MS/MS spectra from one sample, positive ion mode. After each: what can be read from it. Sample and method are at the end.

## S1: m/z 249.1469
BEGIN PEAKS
249.1463: 100 (C15H21O3+ (precursor))
161.0956: 7 (C11H13O+)
109.0650: 5 (C7H9O+)
57.0340: 5 (C3H5O+)
161.0122: 4
121.1012: 4 (C9H13+)
231.1017: 4
59.0497: 4 (C3H7O+)
95.0855: 4 (C7H11+)
124.0869: 4
93.0696: 4 (C7H9+)
81.0701: 4 (C6H9+)
107.0855: 4 (C8H11+)
231.1388: 4 (C15H19O2+)
95.0493: 3 (C6H7O+)
105.0701: 3 (C8H9+)
109.1014: 3 (C8H13+)
204.1387: 3
191.1066: 3 (C12H15O2+)
163.1119: 3 (C11H15O+)
125.0903: 3
133.1012: 3 (C10H13+)
END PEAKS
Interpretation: C15H21O3+; most likely C15H20O3 as [M+H]+. No structure assigned. This scan alone may not settle the call. Estimated probability 0.77. It comes off at 2.7 min.

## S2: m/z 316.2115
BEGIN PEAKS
149.0599: 100 (C9H9O2+)
281.1744: 34 (C16H25O4+)
105.0336: 19 (C7H5O+)
127.1118: 18 (C8H15O+)
155.1069: 16 (C9H15O2+)
195.1017: 14
150.0632: 14
263.1639: 12 (C16H23O3+)
245.1536: 9 (C16H21O2+)
177.0914: 8
282.1780: 7
71.0495: 6 (C4H7O+)
183.1019: 6 (C10H15O3+)
221.1538: 5 (C14H21O2+)
81.0701: 5 (C6H9+)
99.0442: 4 (C5H7O2+)
95.0856: 4 (C7H11+)
107.0856: 4
135.0804: 4
93.0701: 3
151.1121: 3
109.1014: 3
END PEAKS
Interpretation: C16H30NO5+; most likely C16H26O5 as [M+NH4]+. No structure assigned. Estimated probability 0.78. It comes off at 2.8 min.

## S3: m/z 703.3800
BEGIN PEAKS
204.0869: 100 (C8H14NO5+)
126.0551: 82 (C6H8NO2+)
138.0550: 29 (C7H8NO2+)
84.0447: 20 (C4H6NO+)
186.0760: 13 (C8H12NO4+)
168.0658: 13 (C8H10NO3+)
89.0599: 7 (C4H9O2+)
205.0895: 6
181.0496: 5 (C9H9O4+)
144.0656: 3
127.0588: 2
121.1008: 2
END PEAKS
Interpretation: Tentatively CC(=O)NC1C(OC2CCC3(C)C(C2)CC(O)C2C3CCC3(C)C(C(C)CCC(=O)NCCS(=O)(=O)O)CCC23)OC(CO)C(O)C1O or a related isomer (C34H58N2O11S, [M+H]+). Likely class: Steroids and steroid derivatives. Estimated probability 0.52. It comes off at 2.8 min.
Chance of each structure for C34H58N2O11S [M+H]+: CC(=O)NC1C(OC2CCC3(C)C(C2)CC(O)C2C3CCC3(C)C(C(C)CCC(=O)NCCS(=O)(=O)O)CCC23)OC(CO)C(O)C1O: 0.36; CC(=O)NC1C(OC2CCC3(C)C(CCC4C3CC(O)C3(C)C(C(C)CCC(=O)NCCS(=O)(=O)O)CCC43)C2)OC(CO)C(O)C1O: 0.10; CC(=O)NC1C(OC2CC3CC(O)CCC3(C)C3CCC4(C)C(C(C)CCC(=O)NCCS(=O)(=O)O)CCC4C23)OC(CO)C(O)C1O (in silico): 0.05; not listed: 0.49

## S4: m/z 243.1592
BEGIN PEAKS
99.0442: 100 (C5H7O2+)
133.1013: 78 (C10H13+)
71.0495: 55 (C4H7O+)
173.1327: 52
139.1119: 46 (C9H15O+)
209.1539: 46
191.1432: 40
109.0650: 36 (C7H9O+)
227.1282: 36 (C12H19O4+)
107.0857: 32 (C8H11+)
93.0700: 30 (C7H9+)
95.0856: 22 (C7H11+)
135.0806: 21
123.1170: 20 (C9H15+)
85.0650: 20 (C5H9O+)
81.0702: 18 (C6H9+)
123.0806: 16 (C8H11O+)
109.1013: 16 (C8H13+)
69.0703: 14 (C5H9+)
121.1013: 14 (C9H13+)
131.0856: 13 (C10H11+)
105.0700: 12 (C8H9+)
END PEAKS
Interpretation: C13H23O4+; most likely C13H22O4 as [M+H]+. No structure assigned. Estimated probability 0.89. It comes off at 2.8 min.

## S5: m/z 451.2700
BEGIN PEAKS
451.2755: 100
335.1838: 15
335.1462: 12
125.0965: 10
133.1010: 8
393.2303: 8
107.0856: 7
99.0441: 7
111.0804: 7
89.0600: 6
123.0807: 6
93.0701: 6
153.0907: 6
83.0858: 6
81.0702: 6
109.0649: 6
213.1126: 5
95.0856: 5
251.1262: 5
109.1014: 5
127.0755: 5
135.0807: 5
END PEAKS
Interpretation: Low-mass fragments fit 133.1010 C10H13+, 109.1014 C8H13+, 107.0856 C8H11+, 95.0856 C7H11+, 93.0701 C7H9+, 89.0600 C4H9O2+, 83.0858 C6H11+, 81.0702 C6H9+. It comes off at 2.7 min.

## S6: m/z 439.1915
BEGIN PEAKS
439.1912: 100 (C20H32NaO9+ (precursor))
123.1169: 20 (C9H15+)
122.0271: 19
141.1275: 17 (C9H17O+)
89.0599: 11 (C4H9O2+)
195.0629: 9 (C8H12NaO4+)
81.0702: 8 (C6H9+)
317.2477: 8
133.0860: 7 (C6H13O3+)
125.0962: 5 (C8H13O+)
281.2239: 5
95.0855: 5 (C7H11+)
93.0701: 4 (C7H9+)
109.1015: 4 (C8H13+)
209.0783: 4 (C9H14NaO4+)
123.0805: 4 (C8H11O+)
107.0856: 4 (C8H11+)
121.1012: 4 (C9H13+)
85.0651: 4 (C5H9O+)
59.0496: 4 (C3H7O+)
83.0855: 3 (C6H11+)
111.0802: 3 (C7H11O+)
END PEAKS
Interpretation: C20H32NaO9+; most likely C20H32O9 as [M+Na]+. No structure assigned. This scan alone may not settle the call. Estimated probability 0.77. It comes off at 2.8 min.

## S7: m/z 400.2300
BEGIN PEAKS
99.0442: 100 (C5H7O2+)
259.1329: 74
183.1015: 50 (C10H15O3+)
125.0962: 44 (C8H13O+)
123.0805: 36 (C8H11O+)
283.1533: 36 (C15H23O5+)
107.0856: 34 (C8H11+)
71.0495: 34 (C4H7O+)
347.1872: 32 (C20H27O5+)
95.0855: 32 (C7H11+)
209.1166: 31 (C12H17O3+)
165.0913: 31 (C10H13O2+)
81.0700: 29 (C6H9+)
93.0700: 29 (C7H9+)
365.1984: 29 (C20H29O6+)
109.0648: 25 (C7H9O+)
109.1011: 24 (C8H13+)
111.0805: 22 (C7H11O+)
137.0961: 21 (C9H13O+)
149.0962: 21 (C10H13O+)
119.0855: 21 (C9H11+)
97.1012: 20 (C7H13+)
END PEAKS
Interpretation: C20H34NO7+; most likely C20H30O7 as [M+NH4]+. No structure assigned. Estimated probability 0.90. It comes off at 2.8 min.

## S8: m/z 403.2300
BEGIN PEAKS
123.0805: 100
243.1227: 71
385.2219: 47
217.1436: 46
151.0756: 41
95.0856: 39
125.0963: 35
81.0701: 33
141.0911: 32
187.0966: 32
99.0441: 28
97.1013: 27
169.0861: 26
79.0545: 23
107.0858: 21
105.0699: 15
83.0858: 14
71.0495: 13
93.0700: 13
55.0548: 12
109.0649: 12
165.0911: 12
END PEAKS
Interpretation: Formula candidates: C20H35O8+ 0.66. If right, neutral C20H34O8, [M+H]+. Assuming C20H35O8+: fragment formulas: 385.2219 C20H33O7+, 243.1227 C12H19O5+, 217.1436 C11H21O4+, 187.0966 C9H15O4+, 169.0861 C9H13O3+, 165.0911 C10H13O2+, 151.0756 C9H11O2+, 141.0911 C8H13O2+, 125.0963 C8H13O+, 123.0805 C8H11O+, 109.0649 C7H9O+, 107.0858 C8H11+, 105.0699 C8H9+, 99.0441 C5H7O2+, 97.1013 C7H13+, 95.0856 C7H11+, 93.0700 C7H9+, 83.0858 C6H11+, 81.0701 C6H9+, 79.0545 C6H7+, 71.0495 C4H7O+, 55.0548 C4H7+. It comes off at 2.8 min.

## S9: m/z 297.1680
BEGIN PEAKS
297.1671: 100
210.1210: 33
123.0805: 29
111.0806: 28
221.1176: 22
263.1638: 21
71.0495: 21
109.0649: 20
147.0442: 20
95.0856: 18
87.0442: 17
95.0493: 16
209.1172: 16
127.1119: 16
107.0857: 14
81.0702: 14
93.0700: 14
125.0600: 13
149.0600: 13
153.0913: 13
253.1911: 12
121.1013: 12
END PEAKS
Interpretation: Low-mass fragments fit 121.1013 C9H13+, 107.0857 C8H11+, 95.0856 C7H11+, 93.0700 C7H9+, 87.0442 C4H7O2+, 81.0702 C6H9+. It comes off at 2.7 min.

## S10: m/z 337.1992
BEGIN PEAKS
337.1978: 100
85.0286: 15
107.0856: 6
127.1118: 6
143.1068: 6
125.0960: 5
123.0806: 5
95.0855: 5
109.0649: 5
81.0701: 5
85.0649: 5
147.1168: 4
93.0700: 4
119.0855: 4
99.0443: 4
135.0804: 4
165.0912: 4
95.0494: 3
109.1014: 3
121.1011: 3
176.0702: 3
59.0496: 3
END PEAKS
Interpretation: Formula candidates: C19H29O5+ 0.65; C17H30NaO5+ 0.14; C14H29N2O7+ 0.11. Assuming C19H29O5+: assigned ions: 165.0912 C10H13O2+, 147.1168 C11H15+, 143.1068 C8H15O2+, 135.0804 C9H11O+, 127.1118 C8H15O+, 125.0960 C8H13O+, 123.0806 C8H11O+, 121.1011 C9H13+, 119.0855 C9H11+, 109.1014 C8H13+, 109.0649 C7H9O+, 107.0856 C8H11+, 99.0443 C5H7O2+, 95.0855 C7H11+, 95.0494 C6H7O+, 93.0700 C7H9+, 85.0649 C5H9O+, 85.0286 C4H5O2+, 81.0701 C6H9+, 59.0496 C3H7O+. It comes off at 2.7 min.

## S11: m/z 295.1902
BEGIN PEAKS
209.1174: 100 (C12H17O3+)
125.0598: 23 (C7H9O2+)
127.1118: 19 (C8H15O+)
210.1207: 14
191.1067: 14 (C12H15O2+)
163.1119: 14 (C11H15O+)
121.1012: 12 (C9H13+)
95.0856: 12 (C7H11+)
181.1224: 11 (C11H17O2+)
155.1068: 9 (C9H15O2+)
71.0495: 9 (C4H7O+)
295.1893: 9 (C17H27O4+ (precursor))
277.1794: 7 (C17H25O3+)
69.0338: 7 (C4H5O+)
135.1168: 6 (C10H15+)
197.1174: 5 (C11H17O3+)
97.0649: 5 (C6H9O+)
123.0805: 5 (C8H11O+)
119.0857: 5 (C9H11+)
99.0805: 5 (C6H11O+)
93.0700: 5 (C7H9+)
107.0856: 5 (C8H11+)
END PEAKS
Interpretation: C17H27O4+; most likely C17H26O4 as [M+H]+. No structure assigned. Estimated probability 0.87. It comes off at 2.8 min.

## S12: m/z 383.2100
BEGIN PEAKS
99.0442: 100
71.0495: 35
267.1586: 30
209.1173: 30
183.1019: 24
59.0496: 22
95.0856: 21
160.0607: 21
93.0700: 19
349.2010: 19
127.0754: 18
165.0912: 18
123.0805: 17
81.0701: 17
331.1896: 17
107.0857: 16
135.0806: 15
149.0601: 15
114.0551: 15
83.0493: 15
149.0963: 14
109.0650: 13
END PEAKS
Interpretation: Low-mass fragments fit 114.0551 C5H8NO2+, 107.0857 C8H11+, 95.0856 C7H11+, 93.0700 C7H9+, 81.0701 C6H9+, 59.0496 C3H7O+. It comes off at 2.8 min.

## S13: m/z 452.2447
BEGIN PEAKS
295.2053: 100 (C21H27O+)
122.0271: 64 (C3H8NO2S+)
251.1796: 27 (C19H23+)
296.2085: 26
452.2461: 23 (C24H38NO5S+ (precursor))
277.1952: 20 (C21H25+)
159.1172: 18 (C12H15+)
327.1776: 17 (C21H27OS+)
434.2366: 16 (C24H36NO4S+)
95.0857: 16 (C7H11+)
85.0650: 14 (C5H9O+)
109.1013: 14 (C8H13+)
416.2260: 12 (C24H34NO3S+)
157.1015: 11 (C12H13+)
107.0856: 11 (C8H11+)
121.1012: 11 (C9H13+)
435.2230: 11 (C24H35O5S+)
211.1485: 11 (C16H19+)
81.0702: 11 (C6H9+)
253.1950: 11 (C19H25+)
145.1014: 10 (C11H13+)
187.1120: 10 (C13H15O+)
END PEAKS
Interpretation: Best ion formula, uncertain: C24H38NO5S+. This scan alone may not settle the call. Estimated probability 0.72. It comes off at 2.8 min.

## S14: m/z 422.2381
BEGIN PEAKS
227.1281: 100 (C12H19O4+)
269.1747: 89 (C15H25O4+)
387.2017: 67 (C19H31O8+)
229.1436: 45 (C12H21O4+)
125.0962: 40 (C8H13O+)
143.0704: 37 (C7H11O3+)
199.0966: 35 (C10H15O4+)
189.1124: 35 (C9H17O4+)
245.1384: 32 (C12H21O5+)
81.0701: 30 (C6H9+)
67.0547: 26 (C5H7+)
217.1073: 26 (C10H17O5+)
177.1275: 25 (C12H17O+)
83.0858: 24 (C6H11+)
149.1327: 24 (C11H17+)
93.0700: 23 (C7H9+)
97.1013: 23 (C7H13+)
109.1013: 22 (C8H13+)
159.1171: 21 (C12H15+)
213.1123: 20 (C11H17O4+)
107.0857: 20 (C8H11+)
351.2534: 18
END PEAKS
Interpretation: Best ion formula, uncertain: C19H36NO9+. It comes off at 2.8 min.

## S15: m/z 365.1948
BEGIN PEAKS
365.1933: 100 (C20H29O6+ (precursor))
259.1328: 40 (C16H19O3+)
149.0599: 13 (C9H9O2+)
95.0857: 8 (C7H11+)
121.0286: 7 (C7H5O2+)
260.1361: 7
99.0442: 7 (C5H7O2+)
195.0999: 7
347.1836: 6 (C20H27O5+)
165.0547: 6 (C9H9O3+)
81.0701: 5 (C6H9+)
85.0650: 5 (C5H9O+)
123.0805: 5 (C8H11O+)
105.0335: 5 (C7H5O+)
109.1014: 5 (C8H13+)
125.0962: 5 (C8H13O+)
117.0698: 5 (C9H9+)
107.0857: 5 (C8H11+)
95.0492: 5 (C6H7O+)
277.1431: 4 (C16H21O4+)
151.0755: 4 (C9H11O2+)
93.0701: 4 (C7H9+)
END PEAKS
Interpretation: Best ion formula, uncertain: C20H29O6+. This scan alone may not settle the call. Estimated probability 0.87. It comes off at 2.8 min.

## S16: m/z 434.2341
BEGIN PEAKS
227.1280: 100 (C12H19O4+)
399.2010: 56 (C24H31O3S+)
125.0963: 42 (C8H13O+)
213.1122: 38 (C11H17O4+)
245.1384: 31
189.1122: 30 (C9H17O4+)
137.0599: 28 (C8H9O2+)
97.1014: 21 (C7H13+)
123.0807: 20 (C8H11O+)
81.0701: 19 (C6H9+)
109.1013: 18 (C8H13+)
107.0858: 18 (C8H11+)
83.0858: 17 (C6H11+)
95.0856: 16 (C7H11+)
400.2059: 15
229.1074: 15
99.0441: 14 (C5H7O2+)
173.0814: 14 (C8H13O4+)
173.1176: 14 (C9H17O3+)
155.0706: 13 (C8H11O3+)
93.0700: 13 (C7H9+)
228.1318: 12
END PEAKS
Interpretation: Best ion formula, uncertain: C24H36NO4S+. This scan alone may not settle the call. Estimated probability 0.71. It comes off at 2.8 min.

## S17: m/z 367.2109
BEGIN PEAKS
367.2110: 100 (C20H31O6+ (precursor))
99.0442: 23 (C5H7O2+)
123.0418: 15
59.0496: 12 (C3H7O+)
267.1568: 11
140.0683: 10
93.0701: 7 (C7H9+)
123.0805: 7 (C8H11O+)
165.0910: 7 (C10H13O2+)
125.0961: 7 (C8H13O+)
349.2013: 7 (C20H29O5+)
107.0855: 7 (C8H11+)
81.0700: 6 (C6H9+)
149.0596: 6 (C9H9O2+)
109.0649: 6 (C7H9O+)
95.0856: 6 (C7H11+)
71.0495: 6 (C4H7O+)
133.1014: 6 (C10H13+)
225.1096: 5
119.0856: 5 (C9H11+)
143.1062: 5 (C8H15O2+)
95.0492: 5 (C6H7O+)
END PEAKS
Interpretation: Best ion formula, uncertain: C20H31O6+. This scan alone may not settle the call. Estimated probability 0.81. It comes off at 2.7 min.

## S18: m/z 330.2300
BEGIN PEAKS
209.1174: 100
295.1902: 55 (C17H27O4+)
144.1384: 46
127.1119: 14 (C8H15O+)
210.1208: 13
296.1938: 12
277.1798: 12 (C17H25O3+)
191.1068: 10
125.0598: 10 (C7H9O2+)
95.0856: 10 (C7H11+)
155.1067: 9 (C9H15O2+)
109.1012: 8 (C8H13+)
163.1119: 8 (C11H15O+)
123.0804: 7 (C8H11O+)
181.1225: 7 (C11H17O2+)
121.1013: 7 (C9H13+)
81.0701: 7 (C6H9+)
71.0495: 6 (C4H7O+)
93.0700: 6 (C7H9+)
107.0855: 6 (C8H11+)
197.1175: 6 (C11H17O3+)
125.0963: 6 (C8H13O+)
END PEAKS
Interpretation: Ion formula C17H32NO5+; adduct and structure open. Estimated probability 1.00. It comes off at 2.8 min.

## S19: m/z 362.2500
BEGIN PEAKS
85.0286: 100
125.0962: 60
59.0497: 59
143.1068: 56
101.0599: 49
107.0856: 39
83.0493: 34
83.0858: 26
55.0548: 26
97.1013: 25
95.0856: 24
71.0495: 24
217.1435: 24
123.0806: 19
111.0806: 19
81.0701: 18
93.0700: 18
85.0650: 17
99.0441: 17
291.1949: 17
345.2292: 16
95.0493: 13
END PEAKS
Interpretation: Low-mass fragments fit 107.0856 C8H11+, 97.1013 C7H13+, 95.0856 C7H11+, 93.0700 C7H9+, 85.0286 C4H5O2+, 83.0858 C6H11+, 81.0701 C6H9+, 59.0497 C3H7O+, 55.0548 C4H7+. It comes off at 2.7 min.

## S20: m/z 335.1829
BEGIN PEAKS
335.1830: 100 (C17H28NaO5+ (precursor))
125.0962: 10 (C8H13O+)
290.2110: 8
271.0851: 7
107.0856: 6 (C8H11+)
123.0805: 5 (C8H11O+)
93.0700: 5 (C7H9+)
85.0649: 5 (C5H9O+)
81.0702: 5 (C6H9+)
137.0596: 5 (C8H9O2+)
95.0858: 5 (C7H11+)
99.0444: 4 (C5H7O2+)
85.0286: 4 (C4H5O2+)
317.2116: 4
111.0805: 4 (C7H11O+)
133.1012: 4 (C10H13+)
109.0652: 4 (C7H9O+)
151.1114: 3 (C10H15O+)
109.1012: 3 (C8H13+)
159.1170: 3 (C12H15+)
143.1068: 3 (C8H15O2+)
97.0650: 3 (C6H9O+)
END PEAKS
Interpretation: Best ion formula, uncertain: C17H28NaO5+. This scan alone may not settle the call. Estimated probability 0.87. It comes off at 2.8 min.
Chance of each structure for C17H28O5 [M+Na]+: Arteether, CCOC1OC2OC3(C)CCC4C(C)CCC(C1C)C24OO3: 0.07; C=CCC1(C)C2OC(C)(C)OC2OC1(C)C1COC(C)(C)O1: 0.05; not listed: 0.88

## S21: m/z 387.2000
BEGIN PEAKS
125.0962: 100 (C8H13O+)
143.0704: 77 (C7H11O3+)
97.1013: 57 (C7H13+)
107.0855: 55 (C8H11+)
69.0703: 55 (C5H9+)
95.0856: 53 (C7H11+)
81.0701: 52 (C6H9+)
89.0599: 50 (C4H9O2+)
99.0442: 43 (C5H7O2+)
335.2215: 42
93.0700: 42 (C7H9+)
111.0805: 39 (C7H11O+)
97.0649: 39 (C6H9O+)
109.1013: 39 (C8H13+)
227.1280: 39 (C12H19O4+)
123.0805: 38 (C8H11O+)
189.1120: 37 (C9H17O4+)
83.0856: 36 (C6H11+)
83.0493: 33 (C5H7O+)
67.0546: 33 (C5H7+)
125.0597: 32 (C7H9O2+)
133.0860: 31 (C6H13O3+)
END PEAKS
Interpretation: Best ion formula, uncertain: C19H31O8+. This scan alone may not settle the call. Estimated probability 0.73. It comes off at 2.8 min.

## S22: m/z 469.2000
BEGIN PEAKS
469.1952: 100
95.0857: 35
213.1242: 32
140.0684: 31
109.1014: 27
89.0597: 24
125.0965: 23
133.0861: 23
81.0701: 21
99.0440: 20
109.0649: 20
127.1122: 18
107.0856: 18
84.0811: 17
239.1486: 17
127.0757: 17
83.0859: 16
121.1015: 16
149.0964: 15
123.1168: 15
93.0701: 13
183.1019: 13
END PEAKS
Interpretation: Low-mass fragments fit 123.1168 C9H15+, 121.1015 C9H13+, 109.1014 C8H13+, 107.0856 C8H11+, 95.0857 C7H11+, 93.0701 C7H9+, 89.0597 C4H9O2+, 84.0811 C5H10N+, 83.0859 C6H11+, 81.0701 C6H9+. It comes off at 2.8 min.

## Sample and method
Sample origin: Homo sapiens
Instrument: Q Exactive
Study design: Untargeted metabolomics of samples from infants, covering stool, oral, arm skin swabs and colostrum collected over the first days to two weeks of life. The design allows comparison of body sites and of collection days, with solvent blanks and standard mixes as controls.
Material: feces
Time: day 0
Method: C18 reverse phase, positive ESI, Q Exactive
Extract: ethanol-water (9:1)
Accession: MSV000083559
